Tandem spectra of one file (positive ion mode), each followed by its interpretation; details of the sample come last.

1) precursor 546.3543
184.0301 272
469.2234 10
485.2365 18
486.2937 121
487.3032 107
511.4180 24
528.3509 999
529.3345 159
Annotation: Composition C28H53NO7P+; not identified further. This scan alone may not settle the call. Retention time: 448 s.

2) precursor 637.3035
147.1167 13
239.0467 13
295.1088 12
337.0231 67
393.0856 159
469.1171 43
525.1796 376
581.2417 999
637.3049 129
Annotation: Tentative composition C33H51O8P2+. Another ion of the same compound would help confirm this. Retention time: 485 s.
Assigned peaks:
  m/z 337.0231 C11H15O8P2+
  m/z 393.0856 C15H23O8P2+
  m/z 469.1171 C21H27O8P2+
  m/z 525.1796 C25H35O8P2+
  m/z 581.2417 C29H43O8P2+ (loss of C4H8)
  m/z 637.3049 C33H51O8P2+ (precursor)

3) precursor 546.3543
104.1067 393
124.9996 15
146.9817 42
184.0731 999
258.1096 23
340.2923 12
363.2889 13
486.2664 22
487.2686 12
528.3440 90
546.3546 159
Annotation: Probably LPC 20:3, C28H52NO7P, as [M+H]+. Retention time: 447 s.
Assigned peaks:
  m/z 104.1067 C5H14NO+
  m/z 184.0731 C5H15NO4P+
  m/z 528.3440 C28H51NO6P+ (loss of H2O)
  m/z 546.3546 C28H53NO7P+ (precursor)

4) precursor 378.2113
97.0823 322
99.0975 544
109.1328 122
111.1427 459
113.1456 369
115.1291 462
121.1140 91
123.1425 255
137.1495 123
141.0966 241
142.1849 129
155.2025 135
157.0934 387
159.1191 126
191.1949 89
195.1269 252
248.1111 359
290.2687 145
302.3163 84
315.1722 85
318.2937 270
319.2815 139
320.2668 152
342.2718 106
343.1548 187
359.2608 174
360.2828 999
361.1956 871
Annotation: Tentative composition C17H32NO8+. This scan alone may not settle the call. Retention time: 484 s.

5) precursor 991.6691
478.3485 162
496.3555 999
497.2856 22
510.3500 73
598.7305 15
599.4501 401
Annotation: Composition C48H101N2O14P2+; not identified further. This scan alone may not settle the call. Retention time: 453 s.
Assigned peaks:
  m/z 599.4501 C34H63O8+

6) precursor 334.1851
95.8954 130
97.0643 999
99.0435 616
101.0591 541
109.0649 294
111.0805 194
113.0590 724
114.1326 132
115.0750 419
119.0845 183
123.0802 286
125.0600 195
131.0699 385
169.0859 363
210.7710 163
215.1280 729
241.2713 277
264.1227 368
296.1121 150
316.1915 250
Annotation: Composition C15H28NO7+; not identified further. This scan alone may not settle the call. Retention time: 443 s.
Assigned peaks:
  m/z 97.0643 C6H9O+
  m/z 99.0435 C5H7O2+
  m/z 101.0591 C5H9O2+
  m/z 109.0649 C7H9O+
  m/z 111.0805 C7H11O+
  m/z 113.0590 C6H9O2+
  m/z 115.0750 C6H11O2+
  m/z 119.0845 C9H11+
  m/z 123.0802 C8H11O+
  m/z 125.0600 C7H9O2+
  m/z 131.0699 C6H11O3+
  m/z 169.0859 C9H13O3+
  m/z 215.1280 C11H19O4+
  m/z 264.1227 C14H18NO4+ (loss of CH10O3)

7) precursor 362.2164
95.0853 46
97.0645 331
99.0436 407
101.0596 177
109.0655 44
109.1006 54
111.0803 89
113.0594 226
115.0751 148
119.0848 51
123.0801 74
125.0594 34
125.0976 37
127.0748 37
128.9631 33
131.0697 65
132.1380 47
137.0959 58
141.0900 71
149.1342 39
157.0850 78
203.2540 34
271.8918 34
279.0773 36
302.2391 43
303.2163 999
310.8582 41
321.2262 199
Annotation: C17H32NO7+; most likely C17H28O7 as [M+NH4]+. No structure assigned. This scan alone may not settle the call. Retention time: 500 s.
Assigned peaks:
  m/z 95.0853 C7H11+
  m/z 97.0645 C6H9O+
  m/z 99.0436 C5H7O2+
  m/z 101.0596 C5H9O2+
  m/z 109.0655 C7H9O+
  m/z 109.1006 C8H13+
  m/z 111.0803 C7H11O+
  m/z 113.0594 C6H9O2+
  m/z 115.0751 C6H11O2+
  m/z 119.0848 C9H11+
  m/z 123.0801 C8H11O+
  m/z 131.0697 C6H11O3+
  m/z 137.0959 C9H13O+
  m/z 141.0900 C8H13O2+
  m/z 157.0850 C8H13O3+
  m/z 303.2163 C16H31O5+ (loss of CHNO2)

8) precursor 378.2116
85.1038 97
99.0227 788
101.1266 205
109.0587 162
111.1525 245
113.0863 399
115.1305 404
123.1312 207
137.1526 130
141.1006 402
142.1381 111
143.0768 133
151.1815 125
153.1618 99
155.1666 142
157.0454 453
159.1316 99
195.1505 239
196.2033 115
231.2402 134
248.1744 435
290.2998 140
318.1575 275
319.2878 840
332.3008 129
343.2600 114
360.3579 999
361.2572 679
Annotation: Tentative composition C17H32NO8+. This scan alone may not settle the call. Retention time: 493 s.

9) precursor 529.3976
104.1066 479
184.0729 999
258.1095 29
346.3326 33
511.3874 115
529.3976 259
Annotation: Precursor loses H2O to 511.3874. Candidate ion formulas, none certain: C32H53N2O4+ (93% of fragment height); C25H58N2O7P+ (100% of fragment height). The first would be C32H52N2O4 as [M+H]+. If C32H53N2O4+: fragment formulas: 511.3874 C32H51N2O3+, 104.1066 C5H14NO+. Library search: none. Retention time: 476 s.

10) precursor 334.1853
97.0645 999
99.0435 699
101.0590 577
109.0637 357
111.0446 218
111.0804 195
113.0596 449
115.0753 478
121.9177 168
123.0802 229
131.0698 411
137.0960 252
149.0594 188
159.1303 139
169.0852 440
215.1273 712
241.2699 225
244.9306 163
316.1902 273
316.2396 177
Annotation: Tentative composition C15H28NO7+. This spectrum alone may not be enough to confirm it. Retention time: 500 s.
Assigned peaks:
  m/z 97.0645 C6H9O+
  m/z 99.0435 C5H7O2+
  m/z 101.0590 C5H9O2+
  m/z 109.0637 C7H9O+
  m/z 111.0446 C6H7O2+
  m/z 111.0804 C7H11O+
  m/z 113.0596 C6H9O2+
  m/z 115.0753 C6H11O2+
  m/z 123.0802 C8H11O+
  m/z 131.0698 C6H11O3+
  m/z 137.0960 C9H13O+
  m/z 149.0594 C9H9O2+
  m/z 169.0852 C9H13O3+
  m/z 215.1273 C11H19O4+

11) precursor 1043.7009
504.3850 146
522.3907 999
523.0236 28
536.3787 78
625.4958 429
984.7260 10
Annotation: Composition C52H105N2O14P2+; not identified further. This scan alone may not settle the call. Some main peaks are unassigned, so the spectrum may be mixed. Retention time: 470 s.

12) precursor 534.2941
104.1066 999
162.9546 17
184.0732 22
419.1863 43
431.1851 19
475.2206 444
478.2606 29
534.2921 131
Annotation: A weak lead: LPC 16:0, C24H50NO7P, [M+K]+. Retention time: 460 s.
Assigned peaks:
  m/z 104.1066 C5H14NO+
  m/z 475.2206 C21H41KO7P+ (loss of C3H9N)
  m/z 534.2921 C24H50KNO7P+ (precursor)

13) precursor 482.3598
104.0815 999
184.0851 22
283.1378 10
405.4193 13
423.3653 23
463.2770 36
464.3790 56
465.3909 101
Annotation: Composition C24H53NO6P+; not identified further. This scan alone may not settle the call. Some main peaks are unassigned, so the spectrum may be mixed. Retention time: 495 s.

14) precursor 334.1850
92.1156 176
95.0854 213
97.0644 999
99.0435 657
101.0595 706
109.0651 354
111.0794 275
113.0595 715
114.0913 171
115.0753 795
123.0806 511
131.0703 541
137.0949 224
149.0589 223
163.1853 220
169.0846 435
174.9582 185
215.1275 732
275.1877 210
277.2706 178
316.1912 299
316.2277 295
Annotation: Tentative composition C15H28NO7+. This spectrum alone may not be enough to confirm it. Retention time: 489 s.
Assigned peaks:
  m/z 95.0854 C7H11+
  m/z 97.0644 C6H9O+
  m/z 99.0435 C5H7O2+
  m/z 101.0595 C5H9O2+
  m/z 109.0651 C7H9O+
  m/z 111.0794 C7H11O+
  m/z 113.0595 C6H9O2+
  m/z 115.0753 C6H11O2+
  m/z 123.0806 C8H11O+
  m/z 131.0703 C6H11O3+
  m/z 137.0949 C9H13O+
  m/z 149.0589 C9H9O2+
  m/z 169.0846 C9H13O3+
  m/z 215.1275 C11H19O4+

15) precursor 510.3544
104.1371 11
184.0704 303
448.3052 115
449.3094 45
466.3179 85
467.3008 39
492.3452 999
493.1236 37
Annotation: Tentative composition C25H53NO7P+. Retention time: 483 s.
Assigned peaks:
  m/z 492.3452 C25H51NO6P+ (loss of H2O)

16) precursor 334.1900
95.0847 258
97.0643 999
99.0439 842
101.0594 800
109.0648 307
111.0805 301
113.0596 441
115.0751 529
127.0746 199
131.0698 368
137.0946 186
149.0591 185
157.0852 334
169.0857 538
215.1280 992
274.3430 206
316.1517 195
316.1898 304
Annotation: By mass alone: 131.0698 C6H11O3+, 115.0751 C6H11O2+, 113.0596 C6H9O2+, 111.0805 C7H11O+, 109.0648 C7H9O+, 101.0594 C5H9O2+, 99.0439 C5H7O2+, 95.0847 C7H11+. No formula scored well. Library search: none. Retention time: 474 s.

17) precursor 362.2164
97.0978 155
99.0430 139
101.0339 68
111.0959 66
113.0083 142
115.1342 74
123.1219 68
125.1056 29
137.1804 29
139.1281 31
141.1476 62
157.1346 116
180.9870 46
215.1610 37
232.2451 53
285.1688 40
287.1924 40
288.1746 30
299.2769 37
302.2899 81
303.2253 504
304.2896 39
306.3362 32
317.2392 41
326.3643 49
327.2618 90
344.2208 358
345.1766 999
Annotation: Composition C17H32NO7+; not identified further. This scan alone may not settle the call. Retention time: 501 s.

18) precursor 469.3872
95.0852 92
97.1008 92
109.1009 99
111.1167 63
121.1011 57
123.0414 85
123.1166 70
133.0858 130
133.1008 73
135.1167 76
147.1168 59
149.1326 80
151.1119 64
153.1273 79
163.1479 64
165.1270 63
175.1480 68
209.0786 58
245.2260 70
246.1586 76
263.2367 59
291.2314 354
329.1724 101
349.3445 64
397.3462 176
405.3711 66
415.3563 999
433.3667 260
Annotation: Tentative composition C28H53O5+. Retention time: 444 s.
Assigned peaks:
  m/z 95.0852 C7H11+
  m/z 97.1008 C7H13+
  m/z 109.1009 C8H13+
  m/z 111.1167 C8H15+
  m/z 121.1011 C9H13+
  m/z 123.1166 C9H15+
  m/z 133.1008 C10H13+
  m/z 135.1167 C10H15+
  m/z 147.1168 C11H15+
  m/z 149.1326 C11H17+
  m/z 151.1119 C10H15O+
  m/z 153.1273 C10H17O+
  m/z 163.1479 C12H19+
  m/z 165.1270 C11H17O+
  m/z 175.1480 C13H19+
  m/z 245.2260 C18H29+
  m/z 263.2367 C18H31O+
  m/z 349.3445 C24H45O+
  m/z 397.3462 C28H45O+ (loss of H8O4)
  m/z 405.3711 C27H49O2+ (loss of CH2O2 + H2O)
  m/z 415.3563 C28H47O2+ (loss of 3 H2O)
  m/z 433.3667 C28H49O3+ (loss of 2 H2O)

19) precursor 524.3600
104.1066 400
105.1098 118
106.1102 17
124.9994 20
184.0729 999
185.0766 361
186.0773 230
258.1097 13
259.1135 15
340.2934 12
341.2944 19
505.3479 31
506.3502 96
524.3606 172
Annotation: Composition C26H53NO7P+; not identified further. Class: Glycerophospholipids. The selected precursor is its M+2 isotope peak. Retention time: 468 s.

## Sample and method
Acquired on: LTQ Velos ETD
Sample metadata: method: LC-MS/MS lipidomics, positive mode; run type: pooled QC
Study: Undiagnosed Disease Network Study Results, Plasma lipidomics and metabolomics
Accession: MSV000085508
